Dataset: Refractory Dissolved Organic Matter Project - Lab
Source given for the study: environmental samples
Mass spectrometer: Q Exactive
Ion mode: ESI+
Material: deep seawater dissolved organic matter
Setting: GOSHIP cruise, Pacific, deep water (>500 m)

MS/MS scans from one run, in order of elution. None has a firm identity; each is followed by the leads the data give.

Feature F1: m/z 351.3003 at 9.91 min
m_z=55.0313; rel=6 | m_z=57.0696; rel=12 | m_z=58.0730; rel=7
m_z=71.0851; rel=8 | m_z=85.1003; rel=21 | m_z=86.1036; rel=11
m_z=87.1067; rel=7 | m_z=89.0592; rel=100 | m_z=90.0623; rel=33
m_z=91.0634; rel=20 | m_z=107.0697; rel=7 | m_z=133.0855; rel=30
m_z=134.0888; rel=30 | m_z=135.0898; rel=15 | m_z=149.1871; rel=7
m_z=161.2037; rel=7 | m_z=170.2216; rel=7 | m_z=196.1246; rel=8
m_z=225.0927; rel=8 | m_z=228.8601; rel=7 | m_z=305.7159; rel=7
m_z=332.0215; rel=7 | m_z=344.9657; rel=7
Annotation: Small ions: 133.0855 C6H13O3+, 107.0697 C4H11O3+, 89.0592 C4H9O2+, 85.1003 C6H13+, 71.0851 C5H11+, 57.0696 C4H9+. No confident formula. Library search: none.

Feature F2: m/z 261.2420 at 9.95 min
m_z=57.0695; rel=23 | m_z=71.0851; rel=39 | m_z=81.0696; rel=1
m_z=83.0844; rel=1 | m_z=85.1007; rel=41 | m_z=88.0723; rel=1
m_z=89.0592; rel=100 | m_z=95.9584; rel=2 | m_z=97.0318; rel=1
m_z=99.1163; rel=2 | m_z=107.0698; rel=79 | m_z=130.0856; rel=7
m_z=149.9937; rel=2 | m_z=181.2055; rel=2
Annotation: Likely 2-(2-undecoxyethoxy)ethanol, CCCCCCCCCCCOCCOCCO or a close isomer (C15H32O3, [M+H]+). Likely class: Organooxygen compounds.
Ranked candidates for C15H32O3 [M+H]+: 74% 2-(2-undecoxyethoxy)ethanol, CCCCCCCCCCCOCCOCCO | 26% something else
Annotated peaks: m/z 57.0695 C4H9+ | m/z 71.0851 C5H11+ | m/z 85.1007 C6H13+ | m/z 107.0698 C4H11O3+

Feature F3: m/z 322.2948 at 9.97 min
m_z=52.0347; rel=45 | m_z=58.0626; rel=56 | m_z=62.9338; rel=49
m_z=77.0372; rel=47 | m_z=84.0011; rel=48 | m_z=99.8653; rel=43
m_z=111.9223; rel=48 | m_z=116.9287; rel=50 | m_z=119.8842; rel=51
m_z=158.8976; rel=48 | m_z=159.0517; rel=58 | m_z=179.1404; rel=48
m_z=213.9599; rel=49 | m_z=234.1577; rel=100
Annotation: Ion formula C17H40NO4+; adduct and structure open. This scan alone may not settle the call.

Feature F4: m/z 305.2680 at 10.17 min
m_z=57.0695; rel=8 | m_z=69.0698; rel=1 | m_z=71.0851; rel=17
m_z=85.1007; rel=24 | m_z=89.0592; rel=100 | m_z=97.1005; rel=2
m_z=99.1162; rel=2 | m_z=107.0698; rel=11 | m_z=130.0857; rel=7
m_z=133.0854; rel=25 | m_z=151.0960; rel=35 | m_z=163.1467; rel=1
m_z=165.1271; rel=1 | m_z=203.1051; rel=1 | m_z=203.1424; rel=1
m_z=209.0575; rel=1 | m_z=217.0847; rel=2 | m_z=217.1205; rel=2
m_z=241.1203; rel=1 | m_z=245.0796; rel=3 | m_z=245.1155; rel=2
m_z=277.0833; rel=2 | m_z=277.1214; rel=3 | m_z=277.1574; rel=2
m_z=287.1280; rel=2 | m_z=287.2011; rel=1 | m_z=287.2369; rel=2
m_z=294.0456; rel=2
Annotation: Likely 2-[2-(2-undecoxyethoxy)ethoxy]ethanol, CCCCCCCCCCCOCCOCCOCCO or a close isomer (C17H36O4, [M+H]+).
Ranked candidates for C17H36O4 [M+H]+: 70% 2-[2-(2-undecoxyethoxy)ethoxy]ethanol, CCCCCCCCCCCOCCOCCOCCO | 4% 2-[2-[2-(2-methyldecoxy)ethoxy]ethoxy]ethanol, CCCCCCCCC(C)COCCOCCOCCO | 26% something else
Annotated peaks: m/z 57.0695 C4H9+ | m/z 71.0851 C5H11+ | m/z 85.1007 C6H13+ | m/z 107.0698 C4H11O3+ | m/z 151.0960 C6H15O4+

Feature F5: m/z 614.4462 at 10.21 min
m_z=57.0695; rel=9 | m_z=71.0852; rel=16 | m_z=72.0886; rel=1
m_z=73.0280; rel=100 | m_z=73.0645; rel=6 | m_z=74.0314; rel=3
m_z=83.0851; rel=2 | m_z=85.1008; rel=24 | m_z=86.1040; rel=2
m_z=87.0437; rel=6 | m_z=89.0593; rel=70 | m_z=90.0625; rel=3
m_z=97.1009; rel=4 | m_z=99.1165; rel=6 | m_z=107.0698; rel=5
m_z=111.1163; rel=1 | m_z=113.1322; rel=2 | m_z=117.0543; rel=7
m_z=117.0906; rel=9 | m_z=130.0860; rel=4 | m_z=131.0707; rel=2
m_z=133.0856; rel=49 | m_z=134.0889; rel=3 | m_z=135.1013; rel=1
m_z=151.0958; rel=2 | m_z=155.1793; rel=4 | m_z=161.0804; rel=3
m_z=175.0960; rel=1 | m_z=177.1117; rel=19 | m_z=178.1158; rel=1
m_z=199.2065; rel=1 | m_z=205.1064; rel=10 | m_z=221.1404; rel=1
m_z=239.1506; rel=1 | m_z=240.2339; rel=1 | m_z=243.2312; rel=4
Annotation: Tentative composition C30H64NO11+. This spectrum alone may not be enough to confirm it.
Ranked candidates for C30H60O11 [M+NH4]+: 11% CCCCCCCCCCOCC(C)OCC(C)OCCOCCOCCOCCOCCOCCOCC(=O)O (in silico) | 89% something else
Annotated peaks: m/z 57.0695 C4H9+ | m/z 71.0852 C5H11+ | m/z 73.0280 C3H5O2+ | m/z 73.0645 C4H9O+ | m/z 85.1008 C6H13+ | m/z 87.0437 C4H7O2+ | m/z 89.0593 C4H9O2+ | m/z 99.1165 C7H15+ | m/z 107.0698 C4H11O3+ | m/z 117.0543 C5H9O3+ | m/z 117.0906 C6H13O2+ | m/z 133.0856 C6H13O3+ | m/z 177.1117 C8H17O4+ | m/z 205.1064 C9H17O5+ | m/z 243.2312 C15H31O2+

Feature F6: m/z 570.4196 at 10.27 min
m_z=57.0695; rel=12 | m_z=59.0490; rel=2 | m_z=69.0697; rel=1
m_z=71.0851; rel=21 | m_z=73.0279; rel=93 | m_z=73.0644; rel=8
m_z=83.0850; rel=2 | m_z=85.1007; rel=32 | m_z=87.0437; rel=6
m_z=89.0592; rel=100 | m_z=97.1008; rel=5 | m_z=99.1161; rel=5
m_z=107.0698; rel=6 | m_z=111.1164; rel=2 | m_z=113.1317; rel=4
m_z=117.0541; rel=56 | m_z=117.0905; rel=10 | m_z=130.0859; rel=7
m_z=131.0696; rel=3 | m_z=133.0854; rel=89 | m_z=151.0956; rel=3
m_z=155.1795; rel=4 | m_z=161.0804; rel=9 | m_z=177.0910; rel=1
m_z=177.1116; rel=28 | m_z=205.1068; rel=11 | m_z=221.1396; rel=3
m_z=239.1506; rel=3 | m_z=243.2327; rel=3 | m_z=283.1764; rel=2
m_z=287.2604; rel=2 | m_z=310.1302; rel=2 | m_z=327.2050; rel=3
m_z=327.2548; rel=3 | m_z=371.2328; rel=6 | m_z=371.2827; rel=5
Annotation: C28H60NO10+; most likely C28H56O10 as [M+NH4]+. No structure assigned.
Ranked candidates for C28H56O10 [M+NH4]+: 25% CCCCCCCCCCCC(=O)OCCOCCOCCOCCOCCOCCOCCOCCO | 75% something else
Annotated peaks: m/z 57.0695 C4H9+ | m/z 71.0851 C5H11+ | m/z 73.0279 C3H5O2+ | m/z 73.0644 C4H9O+ | m/z 85.1007 C6H13+ | m/z 87.0437 C4H7O2+ | m/z 89.0592 C4H9O2+ | m/z 97.1008 C7H13+ | m/z 99.1161 C7H15+ | m/z 107.0698 C4H11O3+ | m/z 117.0541 C5H9O3+ | m/z 117.0905 C6H13O2+ | m/z 133.0854 C6H13O3+ | m/z 155.1795 C11H23+ | m/z 161.0804 C7H13O4+ | m/z 177.1116 C8H17O4+ | m/z 205.1068 C9H17O5+

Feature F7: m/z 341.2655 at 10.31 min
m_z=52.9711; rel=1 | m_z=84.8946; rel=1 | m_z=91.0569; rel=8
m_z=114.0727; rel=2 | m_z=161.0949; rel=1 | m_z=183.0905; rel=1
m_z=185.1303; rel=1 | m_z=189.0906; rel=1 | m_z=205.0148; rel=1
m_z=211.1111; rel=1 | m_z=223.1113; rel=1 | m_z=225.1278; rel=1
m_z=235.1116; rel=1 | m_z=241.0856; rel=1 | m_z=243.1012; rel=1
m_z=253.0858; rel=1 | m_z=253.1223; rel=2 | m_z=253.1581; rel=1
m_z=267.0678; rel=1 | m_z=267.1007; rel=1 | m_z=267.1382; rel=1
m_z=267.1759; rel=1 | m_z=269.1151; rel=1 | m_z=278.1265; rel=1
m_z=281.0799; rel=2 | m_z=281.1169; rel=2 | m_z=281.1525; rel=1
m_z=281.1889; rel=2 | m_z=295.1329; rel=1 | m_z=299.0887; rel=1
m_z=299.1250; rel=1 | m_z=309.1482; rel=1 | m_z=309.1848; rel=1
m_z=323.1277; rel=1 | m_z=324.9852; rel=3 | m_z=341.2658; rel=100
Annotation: Ion formula C18H38NaO4+; adduct and structure open. Another ion of the same compound would help confirm this.

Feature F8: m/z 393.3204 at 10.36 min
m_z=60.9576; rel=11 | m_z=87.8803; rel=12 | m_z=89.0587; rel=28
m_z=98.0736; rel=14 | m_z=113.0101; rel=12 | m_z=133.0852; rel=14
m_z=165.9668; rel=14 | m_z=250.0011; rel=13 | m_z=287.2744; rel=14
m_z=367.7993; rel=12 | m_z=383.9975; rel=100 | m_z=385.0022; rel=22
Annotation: Ion formula C21H45O6+; adduct and structure open. This scan alone may not settle the call.

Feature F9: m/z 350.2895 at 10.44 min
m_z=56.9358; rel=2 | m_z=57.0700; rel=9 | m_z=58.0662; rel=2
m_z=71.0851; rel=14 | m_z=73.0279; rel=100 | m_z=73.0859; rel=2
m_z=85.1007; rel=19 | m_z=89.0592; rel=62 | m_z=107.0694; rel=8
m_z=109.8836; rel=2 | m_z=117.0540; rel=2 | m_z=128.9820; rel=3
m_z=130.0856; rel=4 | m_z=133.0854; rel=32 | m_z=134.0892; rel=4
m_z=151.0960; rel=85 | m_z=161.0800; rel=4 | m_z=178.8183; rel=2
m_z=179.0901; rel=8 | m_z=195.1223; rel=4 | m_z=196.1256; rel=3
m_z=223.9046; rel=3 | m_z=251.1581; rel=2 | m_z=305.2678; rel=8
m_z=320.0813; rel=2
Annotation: C18H40NO5+; most likely C18H36O5 as [M+NH4]+. No structure assigned. Likely class: Carboxylic acids and derivatives.
Ranked candidates for C18H36O5 [M+NH4]+: 19% CCCCCCCCCCCOCCOCCOCCOC=O (in silico) | 81% something else
Annotated peaks: m/z 57.0700 C4H9+ | m/z 71.0851 C5H11+ | m/z 73.0279 C3H5O2+ | m/z 85.1007 C6H13+ | m/z 107.0694 C4H11O3+ | m/z 151.0960 C6H15O4+ | m/z 161.0800 C7H13O4+ | m/z 179.0901 C7H15O5+ | m/z 305.2678 C17H37O4+ loss of CH3NO

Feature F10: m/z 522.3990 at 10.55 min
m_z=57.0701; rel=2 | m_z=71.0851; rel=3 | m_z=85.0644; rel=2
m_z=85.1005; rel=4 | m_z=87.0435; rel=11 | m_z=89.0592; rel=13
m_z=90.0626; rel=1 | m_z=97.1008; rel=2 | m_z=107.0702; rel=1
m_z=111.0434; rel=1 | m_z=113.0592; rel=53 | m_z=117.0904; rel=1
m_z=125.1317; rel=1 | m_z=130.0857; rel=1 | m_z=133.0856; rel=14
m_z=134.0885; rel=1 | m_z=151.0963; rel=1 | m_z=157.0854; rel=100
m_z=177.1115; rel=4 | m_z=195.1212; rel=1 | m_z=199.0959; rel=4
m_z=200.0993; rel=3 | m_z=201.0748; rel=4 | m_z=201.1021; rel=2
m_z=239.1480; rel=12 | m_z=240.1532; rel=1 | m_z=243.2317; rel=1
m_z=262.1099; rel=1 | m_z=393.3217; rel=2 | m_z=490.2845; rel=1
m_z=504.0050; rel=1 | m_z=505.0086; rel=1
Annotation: Ranked ion formulas (unconfirmed): C27H56NO8+ 0.74. The first would be C27H52O8 as [M+NH4]+. Assuming C27H56NO8+: fragment formulas: 239.1480 C10H23O6+, 201.0748 C9H13O5+, 157.0854 C8H13O3+, 113.0592 C6H9O2+, 87.0435 C4H7O2+, 85.1005 C6H13+. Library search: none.

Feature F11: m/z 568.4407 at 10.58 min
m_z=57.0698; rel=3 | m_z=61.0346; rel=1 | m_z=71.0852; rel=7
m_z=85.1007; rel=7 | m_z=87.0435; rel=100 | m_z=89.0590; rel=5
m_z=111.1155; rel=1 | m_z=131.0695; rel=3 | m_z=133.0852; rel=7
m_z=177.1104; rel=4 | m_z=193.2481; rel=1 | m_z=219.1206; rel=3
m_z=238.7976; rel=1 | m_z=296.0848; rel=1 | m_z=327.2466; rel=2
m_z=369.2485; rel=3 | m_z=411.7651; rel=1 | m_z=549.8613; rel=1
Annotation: [M+NH4]+ of C29H58O9; a weak lead is CCCCCCCCCCCCCOCCOCCOCCOCCOCCOCCOCCOC(C)=O or something close to it.
Ranked candidates for C29H58O9 [M+NH4]+: 67% CCCCCCCCCCCCCOCCOCCOCCOCCOCCOCCOCCOC(C)=O | 33% something else
Annotated peaks: m/z 71.0852 C5H11+ | m/z 85.1007 C6H13+ | m/z 87.0435 C4H7O2+ | m/z 89.0590 C4H9O2+ | m/z 133.0852 C6H13O3+

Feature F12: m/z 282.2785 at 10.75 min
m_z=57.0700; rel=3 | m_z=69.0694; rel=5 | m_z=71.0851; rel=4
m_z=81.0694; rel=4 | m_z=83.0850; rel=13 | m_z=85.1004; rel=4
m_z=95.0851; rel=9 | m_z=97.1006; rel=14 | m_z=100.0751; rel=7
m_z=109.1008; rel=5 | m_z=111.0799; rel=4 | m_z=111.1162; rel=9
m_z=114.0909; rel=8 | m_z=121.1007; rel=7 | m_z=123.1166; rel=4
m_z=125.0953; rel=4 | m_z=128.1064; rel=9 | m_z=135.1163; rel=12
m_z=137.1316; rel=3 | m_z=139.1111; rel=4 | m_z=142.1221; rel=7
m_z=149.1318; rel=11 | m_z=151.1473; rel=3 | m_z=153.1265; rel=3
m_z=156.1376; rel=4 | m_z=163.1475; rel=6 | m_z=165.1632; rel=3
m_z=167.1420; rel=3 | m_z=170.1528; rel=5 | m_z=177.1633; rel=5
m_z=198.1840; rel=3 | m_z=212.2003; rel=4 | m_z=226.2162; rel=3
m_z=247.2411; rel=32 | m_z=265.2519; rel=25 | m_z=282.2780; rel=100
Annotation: Tentatively the lipid FA 18:1 amide (C18H35NO, [M+H]+).
Annotated peaks: m/z 57.0700 C4H9+ | m/z 69.0694 C5H9+ | m/z 71.0851 C5H11+ | m/z 81.0694 C6H9+ | m/z 83.0850 C6H11+ | m/z 85.1004 C6H13+ | m/z 95.0851 C7H11+ | m/z 97.1006 C7H13+ | m/z 100.0751 C5H10NO+ | m/z 109.1008 C8H13+ | m/z 111.0799 C7H11O+ | m/z 111.1162 C8H15+ | m/z 114.0909 C6H12NO+ | m/z 121.1007 C9H13+ | m/z 123.1166 C9H15+ | m/z 125.0953 C8H13O+ | m/z 128.1064 C7H14NO+ | m/z 135.1163 C10H15+ | m/z 137.1316 C10H17+ | m/z 139.1111 C9H15O+ | m/z 142.1221 C8H16NO+ | m/z 149.1318 C11H17+ | m/z 151.1473 C11H19+ | m/z 153.1265 C10H17O+ | m/z 156.1376 C9H18NO+ | m/z 165.1632 C12H21+ | m/z 167.1420 C11H19O+ | m/z 170.1528 C10H20NO+ | m/z 198.1840 C12H24NO+ loss of C6H12 | m/z 212.2003 C13H26NO+ loss of C5H10 | m/z 226.2162 C14H28NO+ loss of C4H8 | m/z 247.2411 C18H31+ loss of H2O + NH3 | m/z 265.2519 C18H33O+ loss of NH3 | m/z 282.2780 C18H36NO+ (precursor)

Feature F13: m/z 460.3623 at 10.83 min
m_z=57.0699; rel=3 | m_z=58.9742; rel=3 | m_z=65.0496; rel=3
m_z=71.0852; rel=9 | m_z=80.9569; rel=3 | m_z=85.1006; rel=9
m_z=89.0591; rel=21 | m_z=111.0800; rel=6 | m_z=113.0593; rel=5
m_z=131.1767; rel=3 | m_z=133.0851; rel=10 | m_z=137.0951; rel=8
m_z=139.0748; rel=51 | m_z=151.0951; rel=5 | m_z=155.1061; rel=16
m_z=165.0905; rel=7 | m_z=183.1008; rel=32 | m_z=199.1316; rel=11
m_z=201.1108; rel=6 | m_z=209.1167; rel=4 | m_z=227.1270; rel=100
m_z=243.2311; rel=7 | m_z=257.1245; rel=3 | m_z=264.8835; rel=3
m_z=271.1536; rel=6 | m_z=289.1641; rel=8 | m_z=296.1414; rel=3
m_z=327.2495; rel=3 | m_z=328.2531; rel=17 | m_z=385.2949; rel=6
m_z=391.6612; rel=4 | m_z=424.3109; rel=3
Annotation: Tentative composition C25H50NO6+.
Annotated peaks: m/z 71.0852 C5H11+ | m/z 85.1006 C6H13+ | m/z 111.0800 C7H11O+ | m/z 113.0593 C6H9O2+ | m/z 137.0951 C9H13O+ | m/z 139.0748 C8H11O2+ | m/z 151.0951 C6H15O4+ | m/z 155.1061 C9H15O2+ | m/z 165.0905 C10H13O2+ | m/z 183.1008 C10H15O3+ | m/z 199.1316 C11H19O3+ | m/z 201.1108 C10H17O4+ | m/z 209.1167 C12H17O3+ | m/z 227.1270 C12H19O4+ | m/z 243.2311 C15H31O2+ | m/z 289.1641 C14H25O6+ | m/z 385.2949 C22H41O5+ loss of C3H9NO

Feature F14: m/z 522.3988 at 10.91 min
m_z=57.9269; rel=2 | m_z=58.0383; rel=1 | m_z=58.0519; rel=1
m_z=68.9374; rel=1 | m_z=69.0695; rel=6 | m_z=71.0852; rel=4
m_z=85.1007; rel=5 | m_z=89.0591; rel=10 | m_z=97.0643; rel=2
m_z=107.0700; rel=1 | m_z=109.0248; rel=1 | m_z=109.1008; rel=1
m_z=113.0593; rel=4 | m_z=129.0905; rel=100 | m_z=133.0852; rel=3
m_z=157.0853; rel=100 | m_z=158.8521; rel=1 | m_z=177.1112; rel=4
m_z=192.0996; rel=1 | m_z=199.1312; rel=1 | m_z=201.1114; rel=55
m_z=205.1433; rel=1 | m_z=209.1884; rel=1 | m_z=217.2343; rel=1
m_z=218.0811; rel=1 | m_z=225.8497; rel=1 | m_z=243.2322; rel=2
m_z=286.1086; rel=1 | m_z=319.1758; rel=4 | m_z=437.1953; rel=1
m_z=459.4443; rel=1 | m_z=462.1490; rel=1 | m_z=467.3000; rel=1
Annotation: Tentative composition C27H56NO8+.
Annotated peaks: m/z 69.0695 C5H9+ | m/z 71.0852 C5H11+ | m/z 85.1007 C6H13+ | m/z 113.0593 C6H9O2+ | m/z 129.0905 C7H13O2+ | m/z 157.0853 C8H13O3+ | m/z 201.1114 C10H17O4+

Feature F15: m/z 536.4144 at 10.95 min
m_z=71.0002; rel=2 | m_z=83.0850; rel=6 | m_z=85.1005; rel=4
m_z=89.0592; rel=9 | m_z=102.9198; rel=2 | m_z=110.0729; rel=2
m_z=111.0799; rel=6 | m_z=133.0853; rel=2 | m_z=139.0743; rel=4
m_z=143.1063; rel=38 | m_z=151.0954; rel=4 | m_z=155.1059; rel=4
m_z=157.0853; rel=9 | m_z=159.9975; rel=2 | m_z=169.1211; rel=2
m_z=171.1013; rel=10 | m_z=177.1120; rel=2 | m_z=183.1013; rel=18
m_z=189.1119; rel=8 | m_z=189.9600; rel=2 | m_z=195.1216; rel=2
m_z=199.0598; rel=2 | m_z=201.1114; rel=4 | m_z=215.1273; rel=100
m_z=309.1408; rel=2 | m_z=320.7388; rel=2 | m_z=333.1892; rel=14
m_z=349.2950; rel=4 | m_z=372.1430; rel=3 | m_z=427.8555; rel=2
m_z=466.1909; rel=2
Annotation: Ranked ion formulas (unconfirmed): C28H58NO8+ 0.74. The first would be C28H54O8 as [M+NH4]+. Assuming C28H58NO8+: fragment formulas: 215.1273 C11H19O4+, 189.1119 C9H17O4+, 183.1013 C10H15O3+, 171.1013 C9H15O3+, 157.0853 C8H13O3+, 155.1059 C9H15O2+, 143.1063 C8H15O2+, 139.0743 C8H11O2+, 111.0799 C7H11O+, 83.0850 C6H11+. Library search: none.

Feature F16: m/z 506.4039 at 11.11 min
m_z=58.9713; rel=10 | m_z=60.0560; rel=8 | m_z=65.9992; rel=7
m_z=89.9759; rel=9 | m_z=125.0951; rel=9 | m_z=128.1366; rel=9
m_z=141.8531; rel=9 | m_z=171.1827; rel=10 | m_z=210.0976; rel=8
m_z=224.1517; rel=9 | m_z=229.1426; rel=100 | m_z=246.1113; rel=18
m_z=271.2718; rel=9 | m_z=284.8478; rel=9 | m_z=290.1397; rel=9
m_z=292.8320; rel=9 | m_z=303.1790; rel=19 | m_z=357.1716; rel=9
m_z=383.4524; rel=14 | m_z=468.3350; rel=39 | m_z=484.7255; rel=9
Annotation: C27H56NO7+; most likely C27H52O7 as [M+NH4]+. No structure assigned. This scan alone may not settle the call.
Annotated peaks: m/z 125.0951 C8H13O+ | m/z 229.1426 C12H21O4+
